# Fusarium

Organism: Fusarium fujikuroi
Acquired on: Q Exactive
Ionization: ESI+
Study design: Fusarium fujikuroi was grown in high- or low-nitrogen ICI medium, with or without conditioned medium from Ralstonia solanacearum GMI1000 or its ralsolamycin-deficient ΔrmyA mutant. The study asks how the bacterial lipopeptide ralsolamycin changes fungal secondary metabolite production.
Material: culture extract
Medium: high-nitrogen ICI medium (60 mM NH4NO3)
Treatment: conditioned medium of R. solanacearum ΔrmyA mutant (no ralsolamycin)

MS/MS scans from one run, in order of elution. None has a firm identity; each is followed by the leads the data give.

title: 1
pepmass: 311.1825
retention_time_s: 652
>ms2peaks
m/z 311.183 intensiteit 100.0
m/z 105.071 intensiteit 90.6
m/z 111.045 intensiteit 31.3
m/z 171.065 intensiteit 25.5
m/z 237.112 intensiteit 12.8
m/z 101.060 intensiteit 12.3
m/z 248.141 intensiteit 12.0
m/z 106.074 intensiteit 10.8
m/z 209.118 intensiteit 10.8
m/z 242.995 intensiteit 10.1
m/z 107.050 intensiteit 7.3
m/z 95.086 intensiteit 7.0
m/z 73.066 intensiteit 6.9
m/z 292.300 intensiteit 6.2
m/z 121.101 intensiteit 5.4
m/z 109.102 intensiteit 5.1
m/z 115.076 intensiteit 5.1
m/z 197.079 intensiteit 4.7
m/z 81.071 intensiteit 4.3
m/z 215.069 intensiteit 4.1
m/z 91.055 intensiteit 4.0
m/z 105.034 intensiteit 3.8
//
Ion C15H28NaO5+, likely [M+Na]+ of C15H28O5; structure open. Class: Fatty Acyls. This ion alone may not settle the call.
Peak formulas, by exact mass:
  311.183 C15H28NaO5+ (precursor)
  237.112 C11H18NaO4+ (loss of C4H10O)
  209.118 C12H17O3+
  197.079 C8H14NaO4+
  171.065 C8H11O4+
  121.101 C9H13+
  115.076 C6H11O2+
  111.045 C6H7O2+
  109.102 C8H13+
  107.050 C7H7O+
  105.071 C8H9+
  105.034 C7H5O+
  101.060 C5H9O2+
  95.086 C7H11+
  91.055 C7H7+
  81.071 C6H9+
  73.066 C4H9O+

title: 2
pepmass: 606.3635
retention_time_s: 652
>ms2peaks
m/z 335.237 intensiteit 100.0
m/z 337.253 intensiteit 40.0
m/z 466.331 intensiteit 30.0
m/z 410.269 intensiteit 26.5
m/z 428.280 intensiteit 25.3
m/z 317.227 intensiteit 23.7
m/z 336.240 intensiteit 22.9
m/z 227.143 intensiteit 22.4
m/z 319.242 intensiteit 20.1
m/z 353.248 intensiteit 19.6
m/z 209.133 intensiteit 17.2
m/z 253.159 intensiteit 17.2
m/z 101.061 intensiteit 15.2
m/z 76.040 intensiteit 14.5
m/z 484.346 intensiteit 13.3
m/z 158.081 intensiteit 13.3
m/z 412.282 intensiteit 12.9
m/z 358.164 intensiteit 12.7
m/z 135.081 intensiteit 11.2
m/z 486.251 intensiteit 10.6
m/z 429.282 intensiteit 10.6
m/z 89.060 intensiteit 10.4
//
Ion C33H52NO9+, likely [M+H]+ of C33H51NO9; structure open.
Peak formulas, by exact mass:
  484.346 C30H46NO4+
  428.280 C26H38NO4+
  412.282 C23H40O6+•
  410.269 C26H36NO3+
  353.248 C24H33O2+
  337.253 C24H33O+
  335.237 C24H31O+
  319.242 C24H31+
  317.227 C24H29+
  253.159 C18H21O+
  227.143 C16H19O+
  209.133 C16H17+
  158.081 C7H12NO3+
  135.081 C9H11O+
  101.061 C5H9O2+
  76.040 C2H6NO2+

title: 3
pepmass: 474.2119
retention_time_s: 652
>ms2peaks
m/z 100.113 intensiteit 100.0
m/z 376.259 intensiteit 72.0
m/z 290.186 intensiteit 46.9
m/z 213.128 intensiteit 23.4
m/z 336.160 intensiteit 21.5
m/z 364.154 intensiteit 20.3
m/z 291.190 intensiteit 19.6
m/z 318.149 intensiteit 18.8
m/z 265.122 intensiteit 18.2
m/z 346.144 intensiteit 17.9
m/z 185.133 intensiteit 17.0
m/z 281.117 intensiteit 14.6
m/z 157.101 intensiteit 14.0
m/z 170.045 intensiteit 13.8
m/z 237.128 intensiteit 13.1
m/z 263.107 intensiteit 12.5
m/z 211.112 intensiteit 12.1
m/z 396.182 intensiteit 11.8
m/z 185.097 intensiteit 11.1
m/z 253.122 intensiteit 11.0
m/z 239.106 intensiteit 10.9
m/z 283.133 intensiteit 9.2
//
Tentative composition C25H32NO8+.
Peak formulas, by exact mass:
  396.182 C23H26NO5+ (loss of C2H6O3)
  364.154 C22H22NO4+
  346.144 C22H20NO3+
  336.160 C21H22NO3+
  318.149 C18H22O5+•
  283.133 C18H19O3+
  281.117 C18H17O3+
  265.122 C18H17O2+
  263.107 C18H15O2+
  253.122 C17H17O2+
  239.106 C16H15O2+
  237.128 C17H17O+
  213.128 C15H17O+
  211.112 C15H15O+
  185.133 C14H17+
  185.097 C13H13O+
  170.045 C7H8NO4+
  157.101 C12H13+
  100.113 C6H14N+

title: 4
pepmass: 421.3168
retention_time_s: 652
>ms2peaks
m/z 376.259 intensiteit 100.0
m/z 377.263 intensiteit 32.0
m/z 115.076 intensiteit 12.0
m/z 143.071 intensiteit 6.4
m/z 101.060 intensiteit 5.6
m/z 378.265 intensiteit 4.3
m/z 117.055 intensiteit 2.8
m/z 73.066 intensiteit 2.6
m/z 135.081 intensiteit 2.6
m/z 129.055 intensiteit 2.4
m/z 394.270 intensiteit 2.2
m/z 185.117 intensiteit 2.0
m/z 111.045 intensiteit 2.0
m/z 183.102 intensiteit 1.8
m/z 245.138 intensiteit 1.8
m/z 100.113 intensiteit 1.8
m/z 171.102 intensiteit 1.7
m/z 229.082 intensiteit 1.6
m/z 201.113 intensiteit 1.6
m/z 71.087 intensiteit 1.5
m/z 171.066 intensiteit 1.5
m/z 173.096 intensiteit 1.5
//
Losses from the precursor: C2H7N to 376.259. By mass alone: 101.060 C5H9O2+.

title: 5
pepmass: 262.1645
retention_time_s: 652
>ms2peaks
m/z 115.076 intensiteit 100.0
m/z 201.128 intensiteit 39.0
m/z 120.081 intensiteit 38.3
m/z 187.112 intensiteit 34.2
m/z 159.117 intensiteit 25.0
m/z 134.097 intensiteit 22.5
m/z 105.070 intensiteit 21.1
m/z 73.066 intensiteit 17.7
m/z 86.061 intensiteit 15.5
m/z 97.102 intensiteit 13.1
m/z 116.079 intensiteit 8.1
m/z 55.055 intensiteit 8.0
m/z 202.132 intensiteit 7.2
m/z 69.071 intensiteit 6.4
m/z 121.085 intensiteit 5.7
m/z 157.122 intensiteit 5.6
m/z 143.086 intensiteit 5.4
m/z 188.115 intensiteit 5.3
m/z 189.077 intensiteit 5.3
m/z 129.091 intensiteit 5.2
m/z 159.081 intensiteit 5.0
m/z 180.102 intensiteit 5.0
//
Tentative composition C12H24NO5+.
Peak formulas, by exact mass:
  189.077 C8H13O5+ (loss of C4H11N)
  180.102 C10H14NO2+ (loss of C2H10O3)
  159.081 C11H11O+
  157.122 C9H17O2+
  143.086 C11H11+
  129.091 C7H13O2+
  115.076 C6H11O2+
  105.070 C8H9+
  97.102 C7H13+
  73.066 C4H9O+
  69.071 C5H9+
  55.055 C4H7+

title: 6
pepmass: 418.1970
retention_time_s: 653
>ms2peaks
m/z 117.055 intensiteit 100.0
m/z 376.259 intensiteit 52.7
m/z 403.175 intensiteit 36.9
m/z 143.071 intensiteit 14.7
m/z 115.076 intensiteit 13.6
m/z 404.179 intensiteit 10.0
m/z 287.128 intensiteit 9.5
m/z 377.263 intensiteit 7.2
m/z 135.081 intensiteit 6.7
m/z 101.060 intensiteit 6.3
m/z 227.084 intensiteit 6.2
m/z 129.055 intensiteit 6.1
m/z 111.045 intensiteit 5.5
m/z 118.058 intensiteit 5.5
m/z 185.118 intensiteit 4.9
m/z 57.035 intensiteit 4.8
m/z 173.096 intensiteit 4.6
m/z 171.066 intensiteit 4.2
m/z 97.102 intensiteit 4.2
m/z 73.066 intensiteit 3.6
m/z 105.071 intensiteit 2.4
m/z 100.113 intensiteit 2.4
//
Tentative composition C21H28N3O6+.
Peak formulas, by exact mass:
  403.175 C20H25N3O6+•
  287.128 C17H19O4+
  227.084 C13H11N2O2+
  185.118 C10H17O3+
  173.096 C12H13O+
  171.066 C8H11O4+
  135.081 C9H11O+
  129.055 C6H9O3+
  117.055 C5H9O3+
  115.076 C6H11O2+
  111.045 C6H7O2+
  101.060 C5H9O2+
  97.102 C7H13+
  57.035 C3H5O+

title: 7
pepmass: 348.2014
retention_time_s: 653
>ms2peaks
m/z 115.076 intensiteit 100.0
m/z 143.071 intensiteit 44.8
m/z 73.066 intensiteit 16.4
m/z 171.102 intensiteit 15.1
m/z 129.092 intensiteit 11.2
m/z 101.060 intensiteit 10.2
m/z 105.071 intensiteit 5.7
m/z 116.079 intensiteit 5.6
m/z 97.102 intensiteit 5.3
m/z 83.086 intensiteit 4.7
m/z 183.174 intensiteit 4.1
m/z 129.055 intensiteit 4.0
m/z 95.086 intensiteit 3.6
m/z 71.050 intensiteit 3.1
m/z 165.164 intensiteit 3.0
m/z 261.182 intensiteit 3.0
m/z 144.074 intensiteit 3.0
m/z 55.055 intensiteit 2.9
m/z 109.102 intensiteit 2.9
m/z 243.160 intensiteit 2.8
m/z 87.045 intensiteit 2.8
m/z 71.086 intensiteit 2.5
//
Ion C16H30NO7+, likely [M+NH4]+ of C16H26O7; structure open.
Peak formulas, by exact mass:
  183.174 C12H23O+
  171.102 C9H15O3+
  129.092 C7H13O2+
  115.076 C6H11O2+
  105.071 C8H9+
  101.060 C5H9O2+
  97.102 C7H13+
  83.086 C6H11+
  73.066 C4H9O+

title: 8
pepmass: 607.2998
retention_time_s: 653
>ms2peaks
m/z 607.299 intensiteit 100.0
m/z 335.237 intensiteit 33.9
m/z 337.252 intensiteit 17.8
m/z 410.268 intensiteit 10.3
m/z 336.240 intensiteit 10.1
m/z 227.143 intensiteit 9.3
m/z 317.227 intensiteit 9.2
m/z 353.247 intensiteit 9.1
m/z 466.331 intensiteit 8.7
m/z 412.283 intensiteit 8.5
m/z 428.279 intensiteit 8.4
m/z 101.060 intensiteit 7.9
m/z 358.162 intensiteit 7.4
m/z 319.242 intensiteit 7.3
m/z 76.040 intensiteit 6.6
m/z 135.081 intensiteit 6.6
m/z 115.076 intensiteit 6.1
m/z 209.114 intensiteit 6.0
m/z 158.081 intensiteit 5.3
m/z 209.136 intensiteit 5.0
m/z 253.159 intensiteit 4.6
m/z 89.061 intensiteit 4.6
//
By mass alone: 101.060 C5H9O2+, 89.061 C4H9O2+, 76.040 C2H6NO2+.

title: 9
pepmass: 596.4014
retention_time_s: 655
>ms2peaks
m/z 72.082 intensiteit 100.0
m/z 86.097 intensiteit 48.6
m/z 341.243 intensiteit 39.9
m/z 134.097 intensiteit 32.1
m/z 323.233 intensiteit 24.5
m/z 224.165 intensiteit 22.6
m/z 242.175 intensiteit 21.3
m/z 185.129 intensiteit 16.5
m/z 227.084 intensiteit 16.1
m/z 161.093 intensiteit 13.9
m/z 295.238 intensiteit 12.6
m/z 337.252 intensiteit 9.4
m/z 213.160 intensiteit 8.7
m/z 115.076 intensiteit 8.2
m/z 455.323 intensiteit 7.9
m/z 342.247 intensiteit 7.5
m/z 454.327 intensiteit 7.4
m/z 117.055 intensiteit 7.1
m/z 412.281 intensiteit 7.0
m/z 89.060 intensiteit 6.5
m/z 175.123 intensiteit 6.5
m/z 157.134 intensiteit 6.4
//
Ion C30H54N5O7+, likely [M+H]+ of C30H53N5O7; structure open. A better scan would help confirm this.
Peak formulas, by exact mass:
  455.323 C23H43N4O5+
  412.281 C21H38N3O5+
  337.252 C19H33N2O3+
  323.233 C18H31N2O3+
  295.238 C17H31N2O2+
  242.175 C13H24NO3+
  227.084 C13H11N2O2+
  224.165 C13H22NO2+
  213.160 C11H21N2O2+
  185.129 C9H17N2O2+
  175.123 C11H15N2+
  161.093 C6H13N2O3+
  157.134 C8H17N2O+
  134.097 C9H12N+
  117.055 C5H9O3+
  115.076 C6H11O2+
  86.097 C5H12N+
  72.082 C4H10N+

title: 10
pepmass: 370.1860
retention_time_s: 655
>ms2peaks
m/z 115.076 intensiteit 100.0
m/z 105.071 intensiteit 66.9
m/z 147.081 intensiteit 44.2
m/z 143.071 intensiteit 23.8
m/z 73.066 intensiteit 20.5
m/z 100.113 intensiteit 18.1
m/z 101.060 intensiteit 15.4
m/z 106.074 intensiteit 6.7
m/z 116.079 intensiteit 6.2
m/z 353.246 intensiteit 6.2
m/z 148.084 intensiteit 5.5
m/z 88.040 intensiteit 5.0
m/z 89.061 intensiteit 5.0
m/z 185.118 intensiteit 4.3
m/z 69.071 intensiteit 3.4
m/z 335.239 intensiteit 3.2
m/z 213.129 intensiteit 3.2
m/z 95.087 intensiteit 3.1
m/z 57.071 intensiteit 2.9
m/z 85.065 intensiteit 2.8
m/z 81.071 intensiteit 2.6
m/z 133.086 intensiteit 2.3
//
Tentative composition C16H29NNaO7+. This ion alone may not settle the call.
Peak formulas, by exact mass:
  185.118 C10H17O3+
  147.081 C10H11O+
  115.076 C6H11O2+
  105.071 C8H9+
  101.060 C5H9O2+
  100.113 C6H14N+
  89.061 C4H9O2+
  88.040 C3H6NO2+
  73.066 C4H9O+

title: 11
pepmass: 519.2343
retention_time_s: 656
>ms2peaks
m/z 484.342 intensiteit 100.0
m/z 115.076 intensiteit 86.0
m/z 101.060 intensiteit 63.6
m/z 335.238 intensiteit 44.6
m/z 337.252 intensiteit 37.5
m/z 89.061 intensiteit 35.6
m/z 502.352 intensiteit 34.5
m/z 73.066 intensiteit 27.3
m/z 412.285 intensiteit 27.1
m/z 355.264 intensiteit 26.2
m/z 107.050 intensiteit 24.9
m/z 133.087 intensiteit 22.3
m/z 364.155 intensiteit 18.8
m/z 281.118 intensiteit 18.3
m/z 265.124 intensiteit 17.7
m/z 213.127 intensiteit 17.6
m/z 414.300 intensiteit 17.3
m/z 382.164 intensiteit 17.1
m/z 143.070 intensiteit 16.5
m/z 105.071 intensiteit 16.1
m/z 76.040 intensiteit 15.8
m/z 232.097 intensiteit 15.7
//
By mass alone: 105.071 C8H9+, 101.060 C5H9O2+, 89.061 C4H9O2+, 76.040 C2H6NO2+, 73.066 C4H9O+. Possible markers: 89.061 (polyethylene glycol unit).

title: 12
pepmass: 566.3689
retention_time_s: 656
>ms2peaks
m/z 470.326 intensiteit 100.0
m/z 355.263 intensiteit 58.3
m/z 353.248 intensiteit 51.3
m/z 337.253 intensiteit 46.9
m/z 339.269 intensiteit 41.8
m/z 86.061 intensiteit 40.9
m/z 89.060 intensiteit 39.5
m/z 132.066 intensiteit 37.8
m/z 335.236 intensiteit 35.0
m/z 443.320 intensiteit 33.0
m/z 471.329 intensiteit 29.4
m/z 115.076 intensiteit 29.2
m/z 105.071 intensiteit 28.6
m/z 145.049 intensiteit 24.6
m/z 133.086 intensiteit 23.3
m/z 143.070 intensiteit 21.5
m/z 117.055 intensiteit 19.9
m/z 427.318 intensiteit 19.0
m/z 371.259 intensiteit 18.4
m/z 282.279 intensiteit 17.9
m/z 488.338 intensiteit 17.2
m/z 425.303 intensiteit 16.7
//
Tentative composition C31H52NO8+.
Peak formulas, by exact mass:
  488.338 C29H46NO5+ (loss of C2H6O3)
  470.326 C29H44NO4+ (loss of C2H8O4)
  443.320 C28H43O4+
  371.259 C24H35O3+
  355.263 C24H35O2+
  339.269 C24H35O+
  282.279 C18H36NO+
  145.049 C6H9O4+
  117.055 C5H9O3+
  115.076 C6H11O2+
  105.071 C8H9+

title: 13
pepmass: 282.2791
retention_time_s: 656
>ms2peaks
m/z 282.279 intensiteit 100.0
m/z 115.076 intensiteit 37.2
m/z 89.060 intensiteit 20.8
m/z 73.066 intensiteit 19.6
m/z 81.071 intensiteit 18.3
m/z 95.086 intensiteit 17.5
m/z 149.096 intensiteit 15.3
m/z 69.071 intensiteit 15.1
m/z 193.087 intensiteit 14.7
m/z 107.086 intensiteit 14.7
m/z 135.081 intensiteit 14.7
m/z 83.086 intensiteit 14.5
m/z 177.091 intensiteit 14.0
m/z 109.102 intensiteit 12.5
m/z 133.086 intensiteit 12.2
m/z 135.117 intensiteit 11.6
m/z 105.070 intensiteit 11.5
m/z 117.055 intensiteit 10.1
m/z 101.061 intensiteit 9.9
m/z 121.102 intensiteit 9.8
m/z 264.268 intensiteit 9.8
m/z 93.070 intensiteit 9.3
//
Tentative composition C18H36NO+.
Peak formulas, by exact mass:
  282.279 C18H36NO+ (precursor)
  264.268 C18H34N+ (loss of H2O)
  135.117 C10H15+
  121.102 C9H13+
  109.102 C8H13+
  107.086 C8H11+
  105.070 C8H9+
  95.086 C7H11+
  93.070 C7H9+
  83.086 C6H11+
  81.071 C6H9+
  73.066 C4H9O+
  69.071 C5H9+

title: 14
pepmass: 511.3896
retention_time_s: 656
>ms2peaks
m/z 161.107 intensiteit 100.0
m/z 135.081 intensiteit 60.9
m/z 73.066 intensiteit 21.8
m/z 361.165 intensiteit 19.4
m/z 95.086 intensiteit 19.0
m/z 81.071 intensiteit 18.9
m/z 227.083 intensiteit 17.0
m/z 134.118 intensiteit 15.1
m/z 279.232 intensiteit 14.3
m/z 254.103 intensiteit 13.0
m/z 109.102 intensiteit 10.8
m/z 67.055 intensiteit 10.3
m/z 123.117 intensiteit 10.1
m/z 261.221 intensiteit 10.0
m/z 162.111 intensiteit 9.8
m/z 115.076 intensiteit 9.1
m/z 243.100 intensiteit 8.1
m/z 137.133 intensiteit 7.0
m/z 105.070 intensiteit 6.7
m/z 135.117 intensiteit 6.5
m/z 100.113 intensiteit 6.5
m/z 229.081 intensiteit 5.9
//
Tentative composition C32H51N2O3+.
Peak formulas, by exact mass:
  279.232 C18H31O2+
  261.221 C18H29O+
  227.083 C13H11N2O2+
  161.107 C10H13N2+
  137.133 C10H17+
  135.117 C10H15+
  135.081 C9H11O+
  134.118 C6H16NO2+
  123.117 C9H15+
  115.076 C6H11O2+
  109.102 C8H13+
  105.070 C8H9+
  100.113 C6H14N+
  95.086 C7H11+
  81.071 C6H9+
  73.066 C4H9O+
  67.055 C5H7+

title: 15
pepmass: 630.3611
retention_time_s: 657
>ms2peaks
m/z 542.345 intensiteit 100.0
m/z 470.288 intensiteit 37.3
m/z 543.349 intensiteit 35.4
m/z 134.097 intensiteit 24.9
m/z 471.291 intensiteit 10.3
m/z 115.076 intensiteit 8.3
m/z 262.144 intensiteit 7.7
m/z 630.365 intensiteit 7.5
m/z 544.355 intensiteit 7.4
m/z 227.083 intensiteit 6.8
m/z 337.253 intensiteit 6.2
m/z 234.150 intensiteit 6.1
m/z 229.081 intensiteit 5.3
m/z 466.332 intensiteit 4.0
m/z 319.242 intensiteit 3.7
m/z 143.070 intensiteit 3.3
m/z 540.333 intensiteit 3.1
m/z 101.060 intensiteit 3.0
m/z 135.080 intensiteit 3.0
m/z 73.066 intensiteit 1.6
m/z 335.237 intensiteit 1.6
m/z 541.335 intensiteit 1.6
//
Tentative composition C33H53NNaO9+. This ion alone may not settle the call.
Peak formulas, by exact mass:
  630.365 C33H53NNaO9+ (precursor)
  542.345 C30H49NNaO6+ (loss of C3H4O3)
  470.288 C26H41NNaO5+
  262.144 C15H20NO3+
  234.150 C14H20NO2+
  134.097 C9H12N+
  115.076 C6H11O2+

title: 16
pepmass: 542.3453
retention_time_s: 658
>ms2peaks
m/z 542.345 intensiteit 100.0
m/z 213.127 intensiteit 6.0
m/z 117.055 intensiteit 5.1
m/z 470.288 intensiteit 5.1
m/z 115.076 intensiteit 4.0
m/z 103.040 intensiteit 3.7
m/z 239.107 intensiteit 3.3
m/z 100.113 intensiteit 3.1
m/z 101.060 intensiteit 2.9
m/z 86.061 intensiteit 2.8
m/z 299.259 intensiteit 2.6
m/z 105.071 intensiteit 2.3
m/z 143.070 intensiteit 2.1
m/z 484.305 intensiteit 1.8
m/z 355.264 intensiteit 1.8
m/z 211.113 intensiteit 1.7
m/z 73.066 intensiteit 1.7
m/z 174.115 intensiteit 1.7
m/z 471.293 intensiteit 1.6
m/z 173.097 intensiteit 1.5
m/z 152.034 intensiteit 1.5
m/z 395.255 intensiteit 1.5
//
By mass alone: 117.055 C5H9O3+, 105.071 C8H9+, 103.040 C4H7O3+, 101.060 C5H9O2+, 100.113 C6H14N+, 86.061 C4H8NO+, 73.066 C4H9O+.

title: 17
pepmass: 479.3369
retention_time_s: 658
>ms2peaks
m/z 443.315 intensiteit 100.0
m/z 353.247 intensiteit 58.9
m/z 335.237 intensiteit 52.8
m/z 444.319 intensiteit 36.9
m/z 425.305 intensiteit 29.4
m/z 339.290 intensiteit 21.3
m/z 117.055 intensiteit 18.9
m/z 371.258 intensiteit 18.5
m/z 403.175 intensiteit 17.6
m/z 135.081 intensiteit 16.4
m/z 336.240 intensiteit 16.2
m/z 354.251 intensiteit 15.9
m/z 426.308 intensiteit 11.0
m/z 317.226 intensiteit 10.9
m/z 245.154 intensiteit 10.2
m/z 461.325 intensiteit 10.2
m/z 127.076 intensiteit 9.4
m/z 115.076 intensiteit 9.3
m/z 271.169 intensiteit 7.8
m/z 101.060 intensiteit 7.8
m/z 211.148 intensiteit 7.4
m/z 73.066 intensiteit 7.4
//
Ion C28H47O6+, likely [M+H]+ of C28H46O6; structure open.

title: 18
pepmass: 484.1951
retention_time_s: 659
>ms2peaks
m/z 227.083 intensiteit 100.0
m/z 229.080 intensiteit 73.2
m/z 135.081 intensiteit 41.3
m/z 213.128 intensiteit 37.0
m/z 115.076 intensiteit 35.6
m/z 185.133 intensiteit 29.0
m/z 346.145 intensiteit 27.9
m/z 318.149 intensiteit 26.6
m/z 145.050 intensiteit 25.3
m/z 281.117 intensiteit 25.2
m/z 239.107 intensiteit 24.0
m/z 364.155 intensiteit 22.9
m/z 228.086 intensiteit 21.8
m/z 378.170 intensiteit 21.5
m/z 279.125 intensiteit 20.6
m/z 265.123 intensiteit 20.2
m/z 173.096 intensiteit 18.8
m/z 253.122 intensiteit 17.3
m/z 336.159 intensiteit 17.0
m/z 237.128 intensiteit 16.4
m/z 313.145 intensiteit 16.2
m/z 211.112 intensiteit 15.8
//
Ion C26H30NO8+, likely [M+H]+ of C26H29NO8; structure open.
Peak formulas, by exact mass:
  378.170 C23H24NO4+
  364.155 C22H22NO4+
  346.145 C22H20NO3+
  336.159 C21H22NO3+
  318.149 C21H20NO2+
  313.145 C19H21O4+
  281.117 C18H17O3+
  279.125 C15H19O5+
  265.123 C18H17O2+
  253.122 C17H17O2+
  239.107 C16H15O2+
  237.128 C17H17O+
  213.128 C15H17O+
  211.112 C15H15O+
  185.133 C14H17+
  173.096 C12H13O+
  145.050 C6H9O4+
  135.081 C9H11O+
  115.076 C6H11O2+

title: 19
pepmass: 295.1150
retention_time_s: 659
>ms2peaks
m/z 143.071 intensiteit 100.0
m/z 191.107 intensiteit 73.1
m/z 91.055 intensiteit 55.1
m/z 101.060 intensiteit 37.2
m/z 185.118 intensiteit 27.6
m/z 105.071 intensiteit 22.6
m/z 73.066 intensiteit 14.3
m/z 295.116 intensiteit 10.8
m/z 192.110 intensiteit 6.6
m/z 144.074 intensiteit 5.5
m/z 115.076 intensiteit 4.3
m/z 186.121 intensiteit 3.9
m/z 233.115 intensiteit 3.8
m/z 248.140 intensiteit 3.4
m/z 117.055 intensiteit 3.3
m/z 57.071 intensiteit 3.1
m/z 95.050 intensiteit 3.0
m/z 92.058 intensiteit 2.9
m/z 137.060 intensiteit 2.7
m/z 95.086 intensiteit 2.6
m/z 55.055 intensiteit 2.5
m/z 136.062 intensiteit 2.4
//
Ion C13H20NaO6+, likely [M+Na]+ of C13H20O6; structure open.
Peak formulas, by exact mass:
  295.116 C13H20NaO6+ (precursor)
  191.107 C12H15O2+
  185.118 C10H17O3+
  115.076 C6H11O2+
  105.071 C8H9+
  101.060 C5H9O2+
  91.055 C7H7+
  73.066 C4H9O+

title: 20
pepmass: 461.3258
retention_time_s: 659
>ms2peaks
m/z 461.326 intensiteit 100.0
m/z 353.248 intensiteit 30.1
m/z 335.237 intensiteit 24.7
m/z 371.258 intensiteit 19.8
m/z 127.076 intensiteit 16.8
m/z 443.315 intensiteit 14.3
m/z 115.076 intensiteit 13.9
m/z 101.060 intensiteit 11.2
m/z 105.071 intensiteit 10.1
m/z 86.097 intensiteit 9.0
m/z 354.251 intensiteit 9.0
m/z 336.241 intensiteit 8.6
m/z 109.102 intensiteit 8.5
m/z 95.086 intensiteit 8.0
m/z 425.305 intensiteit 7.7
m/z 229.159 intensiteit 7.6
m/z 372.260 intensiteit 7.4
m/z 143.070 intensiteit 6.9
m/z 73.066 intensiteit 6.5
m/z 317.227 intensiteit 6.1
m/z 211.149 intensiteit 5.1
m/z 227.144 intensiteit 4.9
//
Losses from the precursor: H2O to 443.315, 2 H2O to 425.305. By mass alone: 109.102 C8H13+, 105.071 C8H9+, 95.086 C7H11+, 86.097 C5H12N+, 73.066 C4H9O+. Possible markers: 86.097 (leucine or isoleucine immonium).

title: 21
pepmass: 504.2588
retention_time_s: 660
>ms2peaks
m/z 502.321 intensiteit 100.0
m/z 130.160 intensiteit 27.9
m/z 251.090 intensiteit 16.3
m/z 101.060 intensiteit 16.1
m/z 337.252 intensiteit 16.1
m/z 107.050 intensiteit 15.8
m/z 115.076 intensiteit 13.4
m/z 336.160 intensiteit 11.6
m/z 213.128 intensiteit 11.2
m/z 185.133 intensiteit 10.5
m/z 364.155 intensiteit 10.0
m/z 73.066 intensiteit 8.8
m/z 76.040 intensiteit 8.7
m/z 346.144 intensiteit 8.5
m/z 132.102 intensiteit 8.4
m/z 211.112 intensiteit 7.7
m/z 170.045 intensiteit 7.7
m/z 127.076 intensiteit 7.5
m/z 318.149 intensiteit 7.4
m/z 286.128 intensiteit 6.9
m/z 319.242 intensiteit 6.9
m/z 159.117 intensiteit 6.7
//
Ion C27H38NO8+, likely [M+H]+ of C27H37NO8; structure open. A better scan would help confirm this.
Peak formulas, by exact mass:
  337.252 C24H33O+
  336.160 C18H24O6+•
  319.242 C24H31+
  286.128 C13H20NO6+
  213.128 C15H17O+
  211.112 C15H15O+
  185.133 C14H17+
  170.045 C7H8NO4+
  159.117 C12H15+
  132.102 C6H14NO2+
  130.160 C8H20N+
  127.076 C7H11O2+
  115.076 C6H11O2+
  107.050 C7H7O+
  101.060 C5H9O2+
  76.040 C2H6NO2+
  73.066 C4H9O+

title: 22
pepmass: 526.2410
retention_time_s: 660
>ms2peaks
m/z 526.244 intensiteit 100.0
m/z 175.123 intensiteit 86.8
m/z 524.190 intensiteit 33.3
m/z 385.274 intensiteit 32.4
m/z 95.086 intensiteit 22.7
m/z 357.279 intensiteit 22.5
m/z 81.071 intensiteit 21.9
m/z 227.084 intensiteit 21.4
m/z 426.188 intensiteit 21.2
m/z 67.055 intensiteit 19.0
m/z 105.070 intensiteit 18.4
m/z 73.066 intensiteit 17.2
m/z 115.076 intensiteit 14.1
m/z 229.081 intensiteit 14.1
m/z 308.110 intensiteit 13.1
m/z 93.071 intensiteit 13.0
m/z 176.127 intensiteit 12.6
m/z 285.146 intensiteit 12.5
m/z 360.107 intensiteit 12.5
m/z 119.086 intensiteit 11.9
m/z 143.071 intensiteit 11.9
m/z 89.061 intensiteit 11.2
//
Tentative composition C27H37NNaO8+.
Peak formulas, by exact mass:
  526.244 C27H37NNaO8+ (precursor)
  426.188 C22H29NNaO6+
  385.274 C25H37O3+
  360.107 C16H19NNaO7+
  357.279 C24H37O2+
  308.110 C13H19NNaO6+
  285.146 C16H22NaO3+
  119.086 C9H11+
  115.076 C6H11O2+
  105.070 C8H9+
  95.086 C7H11+
  93.071 C7H9+
  81.071 C6H9+
  73.066 C4H9O+
  67.055 C5H7+
Structure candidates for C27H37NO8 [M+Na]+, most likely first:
  37% Lankacidinol A, CC(=O)OC1C=CC(C)=CCC(O)C=CC(C)=CC(NC(=O)C(C)O)C2(C)C(=O)OC(C1)C(C)C2=O
  63% something else
